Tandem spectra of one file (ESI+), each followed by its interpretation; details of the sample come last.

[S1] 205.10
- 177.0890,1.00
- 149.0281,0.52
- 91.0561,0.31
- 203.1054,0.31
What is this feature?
Likely inorganic or metal-containing ion. A better scan would help confirm this. (p = 0.78). Eluted at 11.5 min.

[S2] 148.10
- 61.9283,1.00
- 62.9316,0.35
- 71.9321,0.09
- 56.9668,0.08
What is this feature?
Likely inorganic or metal-containing ion. A better scan would help confirm this. (p = 0.78). Eluted at 11.5 min.

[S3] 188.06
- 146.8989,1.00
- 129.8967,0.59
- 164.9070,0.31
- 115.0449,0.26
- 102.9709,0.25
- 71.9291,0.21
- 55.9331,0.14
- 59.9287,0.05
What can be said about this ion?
Likely inorganic or metal-containing ion. A better scan would help confirm this. (p = 0.78). Eluted at 11.5 min.

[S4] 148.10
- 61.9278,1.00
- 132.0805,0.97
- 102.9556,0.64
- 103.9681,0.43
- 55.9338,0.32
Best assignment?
Likely inorganic or metal-containing ion. A better scan would help confirm this. (p = 0.78). Eluted at 11.5 min.

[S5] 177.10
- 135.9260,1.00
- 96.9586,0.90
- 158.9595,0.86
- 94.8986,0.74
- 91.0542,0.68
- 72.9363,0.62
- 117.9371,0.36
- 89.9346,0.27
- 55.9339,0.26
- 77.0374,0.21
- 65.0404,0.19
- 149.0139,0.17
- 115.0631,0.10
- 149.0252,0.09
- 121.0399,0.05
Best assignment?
Likely inorganic or metal-containing ion. A better scan would help confirm this. (p = 0.78). Eluted at 11.5 min.

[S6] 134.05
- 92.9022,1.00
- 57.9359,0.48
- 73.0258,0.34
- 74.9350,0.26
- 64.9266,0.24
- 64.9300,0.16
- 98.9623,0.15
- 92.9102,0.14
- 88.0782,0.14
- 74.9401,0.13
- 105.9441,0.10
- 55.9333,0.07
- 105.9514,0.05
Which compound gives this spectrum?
Likely inorganic or metal-containing ion. (p = 0.80). Eluted at 11.5 min.

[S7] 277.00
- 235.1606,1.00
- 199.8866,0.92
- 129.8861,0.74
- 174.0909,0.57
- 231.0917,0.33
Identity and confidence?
Likely inorganic or metal-containing ion. A better scan would help confirm this. (p = 0.78). Eluted at 11.5 min.

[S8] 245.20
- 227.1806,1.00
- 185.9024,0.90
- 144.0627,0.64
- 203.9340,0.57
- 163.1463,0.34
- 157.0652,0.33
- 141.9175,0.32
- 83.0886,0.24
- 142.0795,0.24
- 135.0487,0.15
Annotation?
Likely inorganic or metal-containing ion. A better scan would help confirm this. (p = 0.78). Eluted at 11.5 min.

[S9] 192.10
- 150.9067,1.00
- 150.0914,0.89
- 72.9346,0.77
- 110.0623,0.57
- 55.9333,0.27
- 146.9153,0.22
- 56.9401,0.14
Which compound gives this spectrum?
Likely inorganic or metal-containing ion. A better scan would help confirm this. (p = 0.78). Eluted at 11.5 min.

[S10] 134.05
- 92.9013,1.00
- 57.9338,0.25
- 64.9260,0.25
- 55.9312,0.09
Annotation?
Likely inorganic or metal-containing ion. (p = 0.80). Eluted at 11.5 min.

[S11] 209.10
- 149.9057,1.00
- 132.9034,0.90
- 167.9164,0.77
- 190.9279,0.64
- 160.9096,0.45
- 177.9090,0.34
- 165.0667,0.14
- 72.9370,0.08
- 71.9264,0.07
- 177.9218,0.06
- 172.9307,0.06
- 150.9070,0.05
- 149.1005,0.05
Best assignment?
Likely inorganic or metal-containing ion. (p = 0.80). Eluted at 11.5 min.

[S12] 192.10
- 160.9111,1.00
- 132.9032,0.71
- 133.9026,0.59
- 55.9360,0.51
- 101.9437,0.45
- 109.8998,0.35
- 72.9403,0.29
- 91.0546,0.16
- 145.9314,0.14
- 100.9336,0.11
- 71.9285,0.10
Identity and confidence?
Likely inorganic or metal-containing ion. A better scan would help confirm this. (p = 0.78). Eluted at 11.5 min.

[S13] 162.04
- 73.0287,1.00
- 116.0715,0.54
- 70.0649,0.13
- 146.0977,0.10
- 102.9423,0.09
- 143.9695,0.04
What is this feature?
Unknown. Eluted at 11.5 min.

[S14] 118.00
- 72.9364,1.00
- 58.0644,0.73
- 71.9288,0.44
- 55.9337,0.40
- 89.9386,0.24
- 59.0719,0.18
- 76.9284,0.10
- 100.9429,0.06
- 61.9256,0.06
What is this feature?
Likely inorganic or metal-containing ion. (p = 0.80). Eluted at 11.5 min.

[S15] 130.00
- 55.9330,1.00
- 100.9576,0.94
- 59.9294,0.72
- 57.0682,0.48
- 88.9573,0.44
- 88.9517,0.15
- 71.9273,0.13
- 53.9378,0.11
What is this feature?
Likely inorganic or metal-containing ion. (p = 0.80). Eluted at 11.5 min.

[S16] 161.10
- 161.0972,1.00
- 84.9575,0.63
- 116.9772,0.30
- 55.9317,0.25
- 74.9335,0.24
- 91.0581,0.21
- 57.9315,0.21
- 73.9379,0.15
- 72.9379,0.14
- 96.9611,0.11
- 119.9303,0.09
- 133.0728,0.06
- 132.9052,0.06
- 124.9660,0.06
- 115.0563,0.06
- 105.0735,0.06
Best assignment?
Likely inorganic or metal-containing ion. A better scan would help confirm this. (p = 0.78). Eluted at 11.5 min.

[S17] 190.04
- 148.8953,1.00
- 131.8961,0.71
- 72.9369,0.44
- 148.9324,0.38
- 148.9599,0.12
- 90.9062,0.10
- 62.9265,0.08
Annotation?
Likely inorganic or metal-containing ion. (p = 0.80). Eluted at 11.5 min.

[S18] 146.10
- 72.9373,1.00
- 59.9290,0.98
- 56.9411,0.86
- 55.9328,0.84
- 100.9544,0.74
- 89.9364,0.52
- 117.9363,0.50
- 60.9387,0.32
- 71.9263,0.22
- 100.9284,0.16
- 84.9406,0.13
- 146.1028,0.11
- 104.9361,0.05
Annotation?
Likely inorganic or metal-containing ion. (p = 0.80). Eluted at 11.5 min.

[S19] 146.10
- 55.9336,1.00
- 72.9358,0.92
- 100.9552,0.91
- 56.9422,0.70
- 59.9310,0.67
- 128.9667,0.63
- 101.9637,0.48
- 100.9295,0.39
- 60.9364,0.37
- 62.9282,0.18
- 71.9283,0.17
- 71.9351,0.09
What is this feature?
Likely inorganic or metal-containing ion. (p = 0.80). Eluted at 11.5 min.

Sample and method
Sample origin: Mus musculus
Instrument: ABI Sciex 5600 TripleTOF
Study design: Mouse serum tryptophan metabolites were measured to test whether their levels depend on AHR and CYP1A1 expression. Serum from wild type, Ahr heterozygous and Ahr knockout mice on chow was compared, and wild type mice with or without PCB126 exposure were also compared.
Run details: material: serum; genotype: wild type; treatment: PCB126; chromatography: Reversed phase; ACQUITY UPLC BEH C18 (100 x 2.1mm,1.7um)
Dataset: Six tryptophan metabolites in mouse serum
